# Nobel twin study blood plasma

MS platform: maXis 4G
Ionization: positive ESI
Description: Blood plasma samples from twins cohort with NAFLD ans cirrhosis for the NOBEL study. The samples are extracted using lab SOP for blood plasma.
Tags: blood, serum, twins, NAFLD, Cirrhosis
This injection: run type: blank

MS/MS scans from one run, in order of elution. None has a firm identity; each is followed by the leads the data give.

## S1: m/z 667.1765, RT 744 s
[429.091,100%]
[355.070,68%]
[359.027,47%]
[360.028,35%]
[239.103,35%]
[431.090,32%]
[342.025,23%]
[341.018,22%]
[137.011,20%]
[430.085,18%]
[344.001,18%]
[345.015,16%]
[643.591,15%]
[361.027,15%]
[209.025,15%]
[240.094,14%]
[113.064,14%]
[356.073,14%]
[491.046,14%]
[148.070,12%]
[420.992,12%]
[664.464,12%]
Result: Likely siloxane background ion. A better scan would help confirm this. (p = 0.93)

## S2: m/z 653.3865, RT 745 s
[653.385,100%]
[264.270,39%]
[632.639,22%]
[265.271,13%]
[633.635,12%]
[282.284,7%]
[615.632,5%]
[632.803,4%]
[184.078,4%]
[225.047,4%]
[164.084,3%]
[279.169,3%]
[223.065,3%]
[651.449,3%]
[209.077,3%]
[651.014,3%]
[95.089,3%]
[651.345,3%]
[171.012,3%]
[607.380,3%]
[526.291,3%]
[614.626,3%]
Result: Not annotated.

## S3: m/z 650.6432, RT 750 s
[264.269,100%] = C18H34N+
[632.633,50%] = C42H82NO2+ (H2O lost)
[633.632,25%]
[648.434,13%]
[265.271,13%]
[634.634,13%]
[225.045,9%]
[271.148,8%]
[647.429,8%]
[253.274,8%]
[403.192,8%]
[282.282,6%]
[223.063,6%]
[252.273,6%]
[331.132,5%]
[560.593,5%]
[184.072,5%]
[361.282,5%]
[423.165,5%]
[264.903,5%]
[614.623,5%] = C42H80NO+ (2 H2O lost)
[632.563,5%]
Result: Ion C42H84NO3+, likely [M+H]+ of C42H83NO3; structure open. Class: Sphingolipids. (p = 0.83)

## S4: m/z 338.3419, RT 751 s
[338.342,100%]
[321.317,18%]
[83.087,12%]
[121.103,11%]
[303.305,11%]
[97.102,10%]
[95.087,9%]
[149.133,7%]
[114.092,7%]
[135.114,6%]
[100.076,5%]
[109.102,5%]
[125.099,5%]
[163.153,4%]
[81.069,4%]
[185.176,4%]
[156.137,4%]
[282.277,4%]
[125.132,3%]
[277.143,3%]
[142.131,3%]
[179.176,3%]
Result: Likely the lipid FA 22:1 amide (C22H43NO, [M+H]+).

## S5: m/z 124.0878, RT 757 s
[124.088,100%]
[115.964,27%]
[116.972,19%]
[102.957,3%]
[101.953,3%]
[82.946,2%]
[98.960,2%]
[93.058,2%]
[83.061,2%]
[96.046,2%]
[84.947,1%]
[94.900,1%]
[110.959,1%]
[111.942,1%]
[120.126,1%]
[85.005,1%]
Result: Best ion formula, uncertain: C6H10N3+.

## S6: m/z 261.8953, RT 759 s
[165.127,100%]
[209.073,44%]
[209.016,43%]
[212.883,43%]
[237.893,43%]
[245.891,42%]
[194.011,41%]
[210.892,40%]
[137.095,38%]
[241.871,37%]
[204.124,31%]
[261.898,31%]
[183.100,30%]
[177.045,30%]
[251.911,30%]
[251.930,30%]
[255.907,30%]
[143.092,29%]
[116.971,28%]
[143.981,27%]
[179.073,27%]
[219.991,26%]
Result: Best ion formula, uncertain: C4H2BrNNaO6+. A better scan would help confirm this. Much of the strong signal is not assigned to this ion.

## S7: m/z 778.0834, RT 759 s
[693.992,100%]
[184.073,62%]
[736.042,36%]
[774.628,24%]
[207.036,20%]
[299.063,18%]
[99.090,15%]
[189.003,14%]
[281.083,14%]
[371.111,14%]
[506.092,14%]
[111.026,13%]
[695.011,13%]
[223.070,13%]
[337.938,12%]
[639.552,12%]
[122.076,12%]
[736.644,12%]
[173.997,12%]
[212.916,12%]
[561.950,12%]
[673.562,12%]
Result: Unassigned.

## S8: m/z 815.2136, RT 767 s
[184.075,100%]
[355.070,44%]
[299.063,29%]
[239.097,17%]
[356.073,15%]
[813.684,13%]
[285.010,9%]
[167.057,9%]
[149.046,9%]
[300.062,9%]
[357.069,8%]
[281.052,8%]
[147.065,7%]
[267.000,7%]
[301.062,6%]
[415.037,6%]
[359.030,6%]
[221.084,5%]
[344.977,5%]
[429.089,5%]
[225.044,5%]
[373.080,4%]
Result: Likely siloxane background ion. A better scan would help confirm this. (p = 0.93)

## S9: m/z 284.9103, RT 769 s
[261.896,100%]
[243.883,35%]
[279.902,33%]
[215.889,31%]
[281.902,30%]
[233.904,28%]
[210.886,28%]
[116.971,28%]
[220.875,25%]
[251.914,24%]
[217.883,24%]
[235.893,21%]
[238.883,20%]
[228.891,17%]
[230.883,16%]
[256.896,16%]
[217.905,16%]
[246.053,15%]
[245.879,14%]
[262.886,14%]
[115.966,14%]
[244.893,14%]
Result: Likely inorganic or metal-containing ion. (p = 0.65)

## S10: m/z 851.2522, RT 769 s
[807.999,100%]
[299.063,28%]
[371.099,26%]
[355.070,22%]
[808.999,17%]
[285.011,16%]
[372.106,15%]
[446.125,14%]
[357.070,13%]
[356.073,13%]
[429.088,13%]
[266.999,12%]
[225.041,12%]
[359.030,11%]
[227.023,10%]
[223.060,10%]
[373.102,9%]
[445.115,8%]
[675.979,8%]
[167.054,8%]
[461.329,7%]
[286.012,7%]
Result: Likely siloxane background ion. (p = 0.95)

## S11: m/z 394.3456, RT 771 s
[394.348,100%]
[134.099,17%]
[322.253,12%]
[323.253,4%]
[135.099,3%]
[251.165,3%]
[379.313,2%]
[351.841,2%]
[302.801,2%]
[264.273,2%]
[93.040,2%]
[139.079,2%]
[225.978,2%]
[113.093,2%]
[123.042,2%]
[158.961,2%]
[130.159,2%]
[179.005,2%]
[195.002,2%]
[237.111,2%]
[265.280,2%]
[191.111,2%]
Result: The ion is C28H44N+. A better scan would help confirm this.

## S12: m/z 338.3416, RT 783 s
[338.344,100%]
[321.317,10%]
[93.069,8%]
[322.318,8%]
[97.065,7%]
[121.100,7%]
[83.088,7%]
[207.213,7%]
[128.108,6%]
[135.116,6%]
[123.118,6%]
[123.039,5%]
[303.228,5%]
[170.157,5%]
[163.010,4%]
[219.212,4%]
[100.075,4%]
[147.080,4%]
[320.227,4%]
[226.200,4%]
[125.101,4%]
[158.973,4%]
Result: The ion is C22H44NO+. A better scan would help confirm this.

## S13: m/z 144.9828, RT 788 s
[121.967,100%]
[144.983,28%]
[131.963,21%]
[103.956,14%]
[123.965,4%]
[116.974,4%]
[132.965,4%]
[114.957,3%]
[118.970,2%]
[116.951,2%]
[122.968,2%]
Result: Likely inorganic or metal-containing ion. (p = 0.80)

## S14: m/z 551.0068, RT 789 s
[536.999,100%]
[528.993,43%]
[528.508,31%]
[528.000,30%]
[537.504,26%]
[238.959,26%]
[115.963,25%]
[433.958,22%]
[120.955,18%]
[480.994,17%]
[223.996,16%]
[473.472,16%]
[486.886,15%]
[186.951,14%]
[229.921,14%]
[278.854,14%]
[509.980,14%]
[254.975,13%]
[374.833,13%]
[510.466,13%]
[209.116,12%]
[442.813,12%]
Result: Likely inorganic or metal-containing ion. (p = 0.65)

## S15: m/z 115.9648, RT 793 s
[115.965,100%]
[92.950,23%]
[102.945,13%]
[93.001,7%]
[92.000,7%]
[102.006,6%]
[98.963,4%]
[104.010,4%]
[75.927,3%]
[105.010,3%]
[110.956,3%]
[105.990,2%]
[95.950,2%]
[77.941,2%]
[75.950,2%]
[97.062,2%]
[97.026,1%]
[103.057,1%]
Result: Likely inorganic or metal-containing ion. (p = 0.80)

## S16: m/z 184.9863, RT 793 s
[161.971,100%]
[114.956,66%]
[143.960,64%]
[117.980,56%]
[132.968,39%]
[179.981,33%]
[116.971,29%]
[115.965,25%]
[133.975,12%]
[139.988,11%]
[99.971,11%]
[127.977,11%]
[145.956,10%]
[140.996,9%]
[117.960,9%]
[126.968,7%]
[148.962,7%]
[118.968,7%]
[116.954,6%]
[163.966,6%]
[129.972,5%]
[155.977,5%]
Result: Likely inorganic or metal-containing ion. (p = 0.80)

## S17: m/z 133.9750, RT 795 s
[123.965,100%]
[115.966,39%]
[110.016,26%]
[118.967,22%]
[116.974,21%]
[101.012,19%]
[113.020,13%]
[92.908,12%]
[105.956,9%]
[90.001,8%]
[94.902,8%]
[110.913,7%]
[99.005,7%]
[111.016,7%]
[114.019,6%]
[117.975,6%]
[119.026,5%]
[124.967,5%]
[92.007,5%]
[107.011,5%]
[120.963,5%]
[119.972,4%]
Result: Likely inorganic or metal-containing ion. (p = 0.80)

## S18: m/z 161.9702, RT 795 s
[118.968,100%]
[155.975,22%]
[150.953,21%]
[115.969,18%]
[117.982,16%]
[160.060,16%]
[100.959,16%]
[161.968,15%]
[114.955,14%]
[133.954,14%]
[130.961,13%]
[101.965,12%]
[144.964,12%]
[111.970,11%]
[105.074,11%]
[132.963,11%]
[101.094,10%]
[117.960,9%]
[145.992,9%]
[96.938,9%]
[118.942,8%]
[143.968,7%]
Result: Likely inorganic or metal-containing ion. (p = 0.65)

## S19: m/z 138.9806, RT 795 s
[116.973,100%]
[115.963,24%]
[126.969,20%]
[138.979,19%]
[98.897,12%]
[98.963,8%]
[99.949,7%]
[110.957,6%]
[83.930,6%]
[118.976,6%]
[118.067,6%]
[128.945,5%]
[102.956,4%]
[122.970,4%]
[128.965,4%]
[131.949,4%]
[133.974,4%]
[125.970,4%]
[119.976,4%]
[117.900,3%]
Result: Likely inorganic or metal-containing ion. (p = 0.80)

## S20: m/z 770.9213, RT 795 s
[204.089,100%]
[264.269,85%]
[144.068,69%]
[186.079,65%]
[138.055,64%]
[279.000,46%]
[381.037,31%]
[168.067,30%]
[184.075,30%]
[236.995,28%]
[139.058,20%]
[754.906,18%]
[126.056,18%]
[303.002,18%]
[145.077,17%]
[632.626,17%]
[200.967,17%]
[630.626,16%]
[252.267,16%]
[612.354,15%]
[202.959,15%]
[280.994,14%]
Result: Not annotated.

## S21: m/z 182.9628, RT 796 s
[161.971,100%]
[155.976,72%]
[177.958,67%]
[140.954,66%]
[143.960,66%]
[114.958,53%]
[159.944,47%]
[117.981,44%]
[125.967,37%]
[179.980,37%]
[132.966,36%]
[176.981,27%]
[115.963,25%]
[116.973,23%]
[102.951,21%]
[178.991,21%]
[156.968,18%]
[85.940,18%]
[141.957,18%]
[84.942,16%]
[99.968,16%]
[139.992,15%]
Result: Likely inorganic or metal-containing ion. (p = 0.65)

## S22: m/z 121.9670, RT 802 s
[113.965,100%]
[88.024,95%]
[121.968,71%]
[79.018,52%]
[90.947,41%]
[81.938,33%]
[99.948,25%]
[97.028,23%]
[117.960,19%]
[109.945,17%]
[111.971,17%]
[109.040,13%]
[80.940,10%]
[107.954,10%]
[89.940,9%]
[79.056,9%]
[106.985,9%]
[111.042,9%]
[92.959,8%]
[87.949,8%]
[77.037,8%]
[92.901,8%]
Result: Likely inorganic or metal-containing ion. A better scan would help confirm this. (p = 0.78)
